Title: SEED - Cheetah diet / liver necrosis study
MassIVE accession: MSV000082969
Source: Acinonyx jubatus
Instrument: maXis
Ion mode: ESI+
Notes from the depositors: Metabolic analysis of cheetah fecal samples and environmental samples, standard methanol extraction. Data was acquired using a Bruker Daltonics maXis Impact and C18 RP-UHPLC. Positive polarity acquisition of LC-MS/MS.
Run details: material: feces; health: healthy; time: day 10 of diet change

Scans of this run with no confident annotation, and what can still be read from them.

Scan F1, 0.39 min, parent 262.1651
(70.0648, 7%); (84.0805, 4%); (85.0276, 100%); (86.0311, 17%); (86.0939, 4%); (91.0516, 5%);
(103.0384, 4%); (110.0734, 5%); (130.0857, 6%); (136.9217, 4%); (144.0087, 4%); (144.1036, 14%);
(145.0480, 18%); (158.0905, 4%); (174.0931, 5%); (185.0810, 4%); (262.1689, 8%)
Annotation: Tentative composition C12H24NO5+. A better scan would help confirm this. (p = 0.78).
Annotated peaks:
  70.0648 = C4H8N+
  85.0276 = C4H5O2+
  103.0384 = C4H7O3+
  130.0857 = C6H12NO2+

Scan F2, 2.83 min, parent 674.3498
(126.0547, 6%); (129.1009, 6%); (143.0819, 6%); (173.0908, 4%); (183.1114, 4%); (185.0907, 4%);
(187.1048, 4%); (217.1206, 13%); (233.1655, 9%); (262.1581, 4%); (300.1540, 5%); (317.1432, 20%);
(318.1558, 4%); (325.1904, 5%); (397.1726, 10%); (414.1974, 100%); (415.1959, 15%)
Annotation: Small ions: 143.0819 C6H11N2O2+, 126.0547 C6H8NO2+.

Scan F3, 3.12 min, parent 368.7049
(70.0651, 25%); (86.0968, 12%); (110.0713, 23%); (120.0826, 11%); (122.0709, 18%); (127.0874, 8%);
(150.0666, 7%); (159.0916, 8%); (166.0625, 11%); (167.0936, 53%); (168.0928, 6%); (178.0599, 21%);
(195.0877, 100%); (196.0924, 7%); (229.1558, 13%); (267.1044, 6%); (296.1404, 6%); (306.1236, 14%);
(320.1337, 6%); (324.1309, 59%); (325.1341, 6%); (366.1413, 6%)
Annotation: Small ions: 159.0916 C10H11N2+, 122.0709 C6H8N3+, 110.0713 C5H8N3+, 86.0968 C5H12N+, 70.0651 C4H8N+. Commonly read as 110.0713 (histidine immonium), 70.0651 (proline immonium), though other structures fit.

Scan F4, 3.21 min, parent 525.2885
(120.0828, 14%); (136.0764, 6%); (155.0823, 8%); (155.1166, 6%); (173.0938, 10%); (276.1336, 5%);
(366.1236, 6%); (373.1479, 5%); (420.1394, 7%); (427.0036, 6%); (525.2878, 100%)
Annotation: The ion is C22H46NaO12+. Another ion of the same compound would help confirm this.

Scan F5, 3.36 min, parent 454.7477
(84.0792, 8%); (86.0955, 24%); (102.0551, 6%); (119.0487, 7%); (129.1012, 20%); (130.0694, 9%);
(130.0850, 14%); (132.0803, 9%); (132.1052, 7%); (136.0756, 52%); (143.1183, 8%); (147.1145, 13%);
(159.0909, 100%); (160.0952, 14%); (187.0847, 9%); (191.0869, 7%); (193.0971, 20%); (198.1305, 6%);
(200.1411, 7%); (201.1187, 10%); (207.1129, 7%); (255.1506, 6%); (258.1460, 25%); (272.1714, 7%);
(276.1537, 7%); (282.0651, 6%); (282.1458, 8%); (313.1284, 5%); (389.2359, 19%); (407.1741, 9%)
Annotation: Small ions: 159.0909 C10H11N2+, 143.1183 C7H15N2O+, 136.0756 C8H10NO+, 132.0803 C9H10N+, 102.0551 C4H8NO2+. Commonly read as 159.0909 (tryptophan immonium), 136.0756 (tyrosine immonium), though other structures fit.

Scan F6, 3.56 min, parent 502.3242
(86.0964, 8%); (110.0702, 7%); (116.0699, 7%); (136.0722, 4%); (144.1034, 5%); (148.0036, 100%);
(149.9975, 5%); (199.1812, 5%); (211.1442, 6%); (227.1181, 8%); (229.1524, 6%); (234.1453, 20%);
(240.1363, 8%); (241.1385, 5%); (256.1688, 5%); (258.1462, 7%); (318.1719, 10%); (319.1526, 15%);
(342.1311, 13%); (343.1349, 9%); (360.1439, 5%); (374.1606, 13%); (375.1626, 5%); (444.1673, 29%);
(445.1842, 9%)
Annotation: Ion C23H44N5O7+, likely [M+H]+ of C23H43N5O7; structure open. A better scan would help confirm this. (p = 0.92).
Annotated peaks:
  86.0964 = C5H12N+
  110.0702 = C5H8N3+
  116.0699 = C5H10NO2+
  136.0722 = C3H10N3O3+
  199.1812 = C11H23N2O+
  211.1442 = C11H19N2O2+
  227.1181 = C14H15N2O+
  234.1453 = C9H20N3O4+
  241.1385 = C8H21N2O6+
  256.1688 = C17H22NO+

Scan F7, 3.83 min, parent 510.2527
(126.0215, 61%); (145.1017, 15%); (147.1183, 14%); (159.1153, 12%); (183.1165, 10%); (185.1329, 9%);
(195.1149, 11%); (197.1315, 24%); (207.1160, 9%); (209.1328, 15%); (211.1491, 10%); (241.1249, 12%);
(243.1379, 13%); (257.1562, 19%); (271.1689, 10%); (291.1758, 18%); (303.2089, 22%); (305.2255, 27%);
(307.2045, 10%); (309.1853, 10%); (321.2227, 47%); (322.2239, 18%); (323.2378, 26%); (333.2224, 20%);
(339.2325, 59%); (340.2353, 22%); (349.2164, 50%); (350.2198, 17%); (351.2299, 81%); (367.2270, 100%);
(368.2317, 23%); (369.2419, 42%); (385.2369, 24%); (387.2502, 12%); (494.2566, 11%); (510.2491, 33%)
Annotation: Likely Taurodehydrocholic acid, CC(CCC(=O)NCCS(=O)(=O)O)C1CCC2C3C(=O)CC4CC(=O)CCC4(C)C3CC(=O)C12C or a close isomer (C26H39NO7S, [M+H]+). (p = 0.73).
Candidates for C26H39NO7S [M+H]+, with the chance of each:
  20% Taurodehydrocholic acid, CC(CCC(=O)NCCS(=O)(=O)O)C1CCC2C3C(=O)CC4CC(=O)CCC4(C)C3CC(=O)C12C
  4% CC(CCC(=O)NCCS(=O)(=O)O)C1CCC2C3CC(=O)C4CC(=O)CCC4(C)C3CC(=O)C12C (in silico)
  76% other
Annotated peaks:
  126.0215 = C2H8NO3S+
  145.1017 = C11H13+
  183.1165 = C14H15+
  185.1329 = C14H17+
  197.1315 = C15H17+
  207.1160 = C16H15+
  209.1328 = C16H17+
  241.1249 = C13H21O2S+
  243.1379 = C16H19O2+
  257.1562 = C14H25O2S+
  271.1689 = C18H23O2+
  305.2255 = C23H29+
  307.2045 = C22H27O+
  309.1853 = C21H25O2+
  323.2378 = C23H31O+
  339.2325 = C23H31O2+
  349.2164 = C24H29O2+
  367.2270 = C24H31O3+
  369.2419 = C24H33O3+
  385.2369 = C24H33O4+
  510.2491 = precursor

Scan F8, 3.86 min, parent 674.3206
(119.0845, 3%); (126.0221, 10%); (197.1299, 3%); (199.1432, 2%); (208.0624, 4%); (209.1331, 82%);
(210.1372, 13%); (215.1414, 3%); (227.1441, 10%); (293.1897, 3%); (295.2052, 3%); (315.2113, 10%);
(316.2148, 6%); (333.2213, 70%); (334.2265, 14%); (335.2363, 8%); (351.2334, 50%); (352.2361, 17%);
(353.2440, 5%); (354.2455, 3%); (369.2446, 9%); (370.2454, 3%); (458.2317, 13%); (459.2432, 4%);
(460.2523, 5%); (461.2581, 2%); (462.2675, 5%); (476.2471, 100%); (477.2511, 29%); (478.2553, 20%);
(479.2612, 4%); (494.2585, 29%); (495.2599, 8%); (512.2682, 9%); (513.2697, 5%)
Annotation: Tentative composition C32H52NO12S+. (p = 0.59).
Candidates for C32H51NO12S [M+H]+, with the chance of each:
  8% CC(CCC(=O)NCCS(=O)(=O)O)C1CCC2C3C(O)CC4=CC(=O)CCC4(C)C3CC(OC3OC(CO)C(O)C(O)C3O)C12C (in silico)
  4% CC(CCC(=O)NCCS(=O)(=O)O)C1CCC2C3C(OC4OC(CO)C(O)C(O)C4O)CC4=CC(=O)CCC4(C)C3CC(O)C12C (in silico)
  88% other
Annotated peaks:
  126.0221 = C2H8NO3S+
  209.1331 = C16H17+
  315.2113 = C24H27+
  333.2213 = C24H29O+
  335.2363 = C24H31O+
  369.2446 = C21H37O3S+
  458.2317 = C23H38O7S+•
  459.2432 = C19H39O12+
  478.2553 = C26H38O8+•
  512.2682 = C26H42NO7S+
  513.2697 = C26H41O10+

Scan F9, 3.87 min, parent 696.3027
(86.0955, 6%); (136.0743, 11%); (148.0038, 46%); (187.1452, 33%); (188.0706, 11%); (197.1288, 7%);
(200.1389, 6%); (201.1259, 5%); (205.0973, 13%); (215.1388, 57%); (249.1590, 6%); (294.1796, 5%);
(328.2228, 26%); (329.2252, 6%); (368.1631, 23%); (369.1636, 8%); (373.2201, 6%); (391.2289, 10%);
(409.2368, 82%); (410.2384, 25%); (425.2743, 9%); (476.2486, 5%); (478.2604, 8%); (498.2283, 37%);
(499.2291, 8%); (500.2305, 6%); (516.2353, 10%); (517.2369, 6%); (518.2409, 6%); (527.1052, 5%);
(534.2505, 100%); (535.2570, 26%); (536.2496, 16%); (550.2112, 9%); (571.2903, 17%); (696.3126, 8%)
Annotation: Tentative composition C32H51NNaO12S+. (p = 0.50).
Candidates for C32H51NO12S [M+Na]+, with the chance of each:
  14% CC(CCC(=O)NCCS(=O)(=O)O)C1CCC2C3C(O)CC4=CC(=O)CCC4(C)C3CC(OC3OC(CO)C(O)C(O)C3O)C12C (in silico)
  86% other
Annotated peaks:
  86.0955 = C5H12N+
  148.0038 = C2H7NNaO3S+
  409.2368 = C21H38NaO4S+
  425.2743 = C20H41O9+
  476.2486 = C22H38NO10+
  498.2283 = C26H37NNaO5S+
  535.2570 = C25H43O10S+
  571.2903 = C27H48NaO9S+

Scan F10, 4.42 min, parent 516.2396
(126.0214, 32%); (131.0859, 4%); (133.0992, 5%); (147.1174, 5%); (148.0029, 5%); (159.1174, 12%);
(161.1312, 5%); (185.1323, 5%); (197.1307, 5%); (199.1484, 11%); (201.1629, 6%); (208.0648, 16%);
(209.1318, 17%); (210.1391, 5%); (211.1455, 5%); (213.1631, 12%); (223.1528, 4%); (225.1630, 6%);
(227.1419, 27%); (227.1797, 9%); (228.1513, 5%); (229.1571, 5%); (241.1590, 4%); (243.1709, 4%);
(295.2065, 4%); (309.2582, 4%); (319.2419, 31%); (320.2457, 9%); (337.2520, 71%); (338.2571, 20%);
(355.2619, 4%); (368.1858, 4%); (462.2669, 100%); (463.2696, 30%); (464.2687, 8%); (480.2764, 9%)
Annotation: Tentative composition C26H39NNaO6S+. Another ion of the same compound would help confirm this. (p = 0.59).
Annotated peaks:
  126.0214 = C2H8NO3S+
  131.0859 = C10H11+
  147.1174 = C11H15+
  159.1174 = C12H15+
  185.1323 = C14H17+
  199.1484 = C15H19+
  201.1629 = C15H21+
  209.1318 = C16H17+
  213.1631 = C16H21+
  225.1630 = C17H21+
  227.1419 = C16H19O+
  227.1797 = C17H23+
  337.2520 = C24H33O+
  368.1858 = C17H31NNaO4S+

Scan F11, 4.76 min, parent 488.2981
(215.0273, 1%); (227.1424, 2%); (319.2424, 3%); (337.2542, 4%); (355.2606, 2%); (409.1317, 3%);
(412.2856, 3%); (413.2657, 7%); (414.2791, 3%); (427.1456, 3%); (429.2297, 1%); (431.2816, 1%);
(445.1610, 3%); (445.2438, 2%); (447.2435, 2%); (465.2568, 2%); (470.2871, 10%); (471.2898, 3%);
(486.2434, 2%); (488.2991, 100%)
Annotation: [M+Na]+ of C26H43NO6; best candidate, uncertain: glycocholic acid, CC(CCC(=O)NCC(=O)O)C1CCC2C3C(O)CC4CC(O)CCC4(C)C3CC(O)C12C. A better scan would help confirm this. (p = 0.58).
Candidates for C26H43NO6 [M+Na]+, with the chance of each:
  58% glycocholic acid, CC(CCC(=O)NCC(=O)O)C1CCC2C3C(O)CC4CC(O)CCC4(C)C3CC(O)C12C
  3% CC(CCC(=O)NCC(=O)O)C1CCC2C3(O)CCC4CC(O)CCC4(C)C3CC(O)C12C
  39% other
Annotated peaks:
  227.1424 = C16H19O+
  319.2424 = C24H31+
  355.2606 = C22H36NaO2+
  412.2856 = C26H38NO3+
  413.2657 = C24H38NaO4+
  445.2438 = C23H36NNaO6+•
  470.2871 = C26H41NNaO5+
  488.2991 = precursor

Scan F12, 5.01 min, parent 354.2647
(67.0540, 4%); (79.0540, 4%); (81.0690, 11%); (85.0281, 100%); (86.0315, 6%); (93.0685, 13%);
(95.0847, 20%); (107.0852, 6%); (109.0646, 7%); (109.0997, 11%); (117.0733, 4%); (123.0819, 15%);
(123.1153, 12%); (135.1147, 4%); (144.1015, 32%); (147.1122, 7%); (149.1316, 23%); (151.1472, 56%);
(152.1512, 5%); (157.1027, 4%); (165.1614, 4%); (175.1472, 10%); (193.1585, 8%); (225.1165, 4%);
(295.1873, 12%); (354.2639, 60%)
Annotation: Ion C20H36NO4+, likely [M+H]+ of C20H35NO4; structure open. (p = 0.80).
Annotated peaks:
  67.0540 = C5H7+
  79.0540 = C6H7+
  81.0690 = C6H9+
  85.0281 = C4H5O2+
  95.0847 = C7H11+
  107.0852 = C8H11+
  109.0646 = C7H9O+
  144.1015 = C7H14NO2+
  149.1316 = C11H17+
  151.1472 = C11H19+
  175.1472 = C13H19+
  193.1585 = C13H21O+
  354.2639 = precursor

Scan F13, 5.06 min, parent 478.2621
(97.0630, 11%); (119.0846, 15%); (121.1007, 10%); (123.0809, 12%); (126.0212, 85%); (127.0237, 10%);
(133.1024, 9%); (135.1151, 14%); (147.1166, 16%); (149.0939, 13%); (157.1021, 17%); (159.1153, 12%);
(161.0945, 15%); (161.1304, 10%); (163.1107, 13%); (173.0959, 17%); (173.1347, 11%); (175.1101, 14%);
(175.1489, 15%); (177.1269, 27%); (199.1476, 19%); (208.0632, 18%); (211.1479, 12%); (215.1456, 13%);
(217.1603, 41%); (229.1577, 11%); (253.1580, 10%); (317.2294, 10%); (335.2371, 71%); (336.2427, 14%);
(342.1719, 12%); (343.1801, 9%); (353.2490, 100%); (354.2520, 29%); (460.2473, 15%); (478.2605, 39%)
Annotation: Ion C26H40NO5S+, likely [M+H]+ of C26H39NO5S; structure open. (p = 0.90).
Candidates, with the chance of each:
  17% CC(CCC(=O)NCCS(=O)(=O)O)C1CCC2C3C=CC4=CC(=O)CCC4(C)C3CCC12C as [M+H]+ (in silico)
  6% CC(CCC(=O)NCCS(=O)(=O)O)C1CCC2C3C(O)CC4=CC(=O)CCC4(C)C3CCC12C as [M+H-H2O]+
  77% other
Annotated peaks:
  119.0846 = C9H11+
  121.1007 = C9H13+
  123.0809 = C8H11O+
  126.0212 = C2H8NO3S+
  147.1166 = C11H15+
  163.1107 = C11H15O+
  173.0959 = C12H13O+
  173.1347 = C10H21S+
  175.1489 = C13H19+
  177.1269 = C12H17O+
  199.1476 = C15H19+
  208.0632 = C7H14NO4S+
  211.1479 = C16H19+
  215.1456 = C12H23OS+
  229.1577 = C16H21O+
  253.1580 = C18H21O+
  317.2294 = C21H33S+
  335.2371 = C24H31O+
  342.1719 = C17H28NO4S+
  478.2605 = precursor

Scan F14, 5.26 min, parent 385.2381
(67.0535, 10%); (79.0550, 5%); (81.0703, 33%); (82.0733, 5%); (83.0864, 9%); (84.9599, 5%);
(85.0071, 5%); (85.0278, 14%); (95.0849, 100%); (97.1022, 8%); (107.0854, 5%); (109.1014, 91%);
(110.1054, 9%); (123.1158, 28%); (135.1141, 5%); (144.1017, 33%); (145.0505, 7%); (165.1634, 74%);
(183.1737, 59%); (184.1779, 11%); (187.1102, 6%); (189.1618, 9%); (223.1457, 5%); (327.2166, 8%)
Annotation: Ion C24H33O4+, likely [M+H]+ of C24H32O4; structure open. (p = 0.83).
Candidates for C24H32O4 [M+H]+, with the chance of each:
  34% CCCCCCCCCCCCC1=C(OC(C)=O)C(=O)c2ccccc2C1=O
  66% other
Annotated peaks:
  67.0535 = C5H7+
  79.0550 = C6H7+
  81.0703 = C6H9+
  83.0864 = C6H11+
  85.0278 = C4H5O2+
  95.0849 = C7H11+
  107.0854 = C8H11+
  109.1014 = C8H13+
  123.1158 = C9H15+
  165.1634 = C12H21+
  183.1737 = C12H23O+

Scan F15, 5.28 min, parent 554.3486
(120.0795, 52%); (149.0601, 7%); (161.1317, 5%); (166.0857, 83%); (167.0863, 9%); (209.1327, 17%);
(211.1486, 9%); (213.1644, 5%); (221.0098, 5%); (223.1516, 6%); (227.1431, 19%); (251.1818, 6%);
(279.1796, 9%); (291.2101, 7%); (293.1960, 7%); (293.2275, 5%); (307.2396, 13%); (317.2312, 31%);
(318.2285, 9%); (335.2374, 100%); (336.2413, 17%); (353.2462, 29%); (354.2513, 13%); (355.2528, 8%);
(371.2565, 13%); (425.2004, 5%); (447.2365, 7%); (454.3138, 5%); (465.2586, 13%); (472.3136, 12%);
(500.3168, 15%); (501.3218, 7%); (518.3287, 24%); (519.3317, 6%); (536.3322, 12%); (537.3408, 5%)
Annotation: Ion C33H48NO6+, likely [M+H]+ of C33H47NO6; structure open. (p = 0.86).
Candidates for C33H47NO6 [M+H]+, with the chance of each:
  20% CC(CCC(=O)NC(Cc1ccccc1)C(=O)O)C1CCC2C3C(=O)CC4CC(O)CCC4(C)C3CC(O)C12C (in silico)
  80% other
Annotated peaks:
  149.0601 = C9H9O2+
  161.1317 = C12H17+
  166.0857 = C9H12NO2+
  209.1327 = C16H17+
  211.1486 = C16H19+
  213.1644 = C16H21+
  227.1431 = C16H19O+
  279.1796 = C13H27O6+
  291.2101 = C22H27+
  293.1960 = C14H29O6+
  317.2312 = C17H33O5+
  335.2374 = C24H31O+
  353.2462 = C24H33O2+
  371.2565 = C24H35O3+
  500.3168 = C33H42NO3+

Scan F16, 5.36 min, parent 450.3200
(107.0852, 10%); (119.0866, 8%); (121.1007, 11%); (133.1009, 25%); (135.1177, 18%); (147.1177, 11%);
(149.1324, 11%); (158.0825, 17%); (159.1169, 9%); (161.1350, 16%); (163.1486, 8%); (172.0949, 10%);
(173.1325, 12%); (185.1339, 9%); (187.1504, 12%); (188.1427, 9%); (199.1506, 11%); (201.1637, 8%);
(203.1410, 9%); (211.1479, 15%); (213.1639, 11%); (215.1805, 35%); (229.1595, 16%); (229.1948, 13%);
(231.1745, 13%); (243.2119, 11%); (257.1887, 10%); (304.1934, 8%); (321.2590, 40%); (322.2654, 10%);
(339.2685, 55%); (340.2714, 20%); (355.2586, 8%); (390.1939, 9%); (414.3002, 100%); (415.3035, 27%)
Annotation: Likely Glycoursodeoxycholic acid, CC(CCC(=O)NCC(=O)O)C1CCC2C3C(O)CC4CC(O)CCC4(C)C3CCC12C (C26H43NO5, [M+H]+). (p = 0.81).
Candidates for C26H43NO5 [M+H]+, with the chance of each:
  81% Glycoursodeoxycholic acid, CC(CCC(=O)NCC(=O)O)C1CCC2C3C(O)CC4CC(O)CCC4(C)C3CCC12C
  3% glycodeoxycholic acid, CC(CCC(=O)NCC(=O)O)C1CCC2C3CCC4CC(O)CCC4(C)C3CC(O)C12C
  16% other
Annotated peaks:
  107.0852 = C8H11+
  121.1007 = C9H13+
  133.1009 = C10H13+
  149.1324 = C11H17+
  159.1169 = C12H15+
  163.1486 = C12H19+
  173.1325 = C13H17+
  188.1427 = C13H18N+
  201.1637 = C15H21+
  211.1479 = C16H19+
  213.1639 = C16H21+
  229.1948 = C17H25+
  231.1745 = C16H23O+
  257.1887 = C18H25O+
  339.2685 = C24H35O+
  414.3002 = C26H40NO3+

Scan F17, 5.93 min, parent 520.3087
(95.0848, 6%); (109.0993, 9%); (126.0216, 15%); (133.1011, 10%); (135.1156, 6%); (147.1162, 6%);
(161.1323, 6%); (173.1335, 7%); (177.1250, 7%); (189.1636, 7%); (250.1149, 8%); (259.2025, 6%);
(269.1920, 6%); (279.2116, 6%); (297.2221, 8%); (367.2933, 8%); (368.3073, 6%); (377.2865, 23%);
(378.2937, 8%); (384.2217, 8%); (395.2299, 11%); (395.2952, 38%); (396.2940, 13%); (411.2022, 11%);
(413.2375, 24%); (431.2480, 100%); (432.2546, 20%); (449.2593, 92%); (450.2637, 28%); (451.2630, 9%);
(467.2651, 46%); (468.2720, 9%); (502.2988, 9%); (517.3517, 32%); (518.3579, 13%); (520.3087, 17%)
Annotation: Small ions: 161.1323 C12H17+, 147.1162 C11H15+, 133.1011 C10H13+, 95.0848 C7H11+.

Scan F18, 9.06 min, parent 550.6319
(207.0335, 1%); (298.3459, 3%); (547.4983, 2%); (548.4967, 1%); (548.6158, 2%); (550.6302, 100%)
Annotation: Reads as siloxane background ion. A better scan would help confirm this. (p = 0.89)
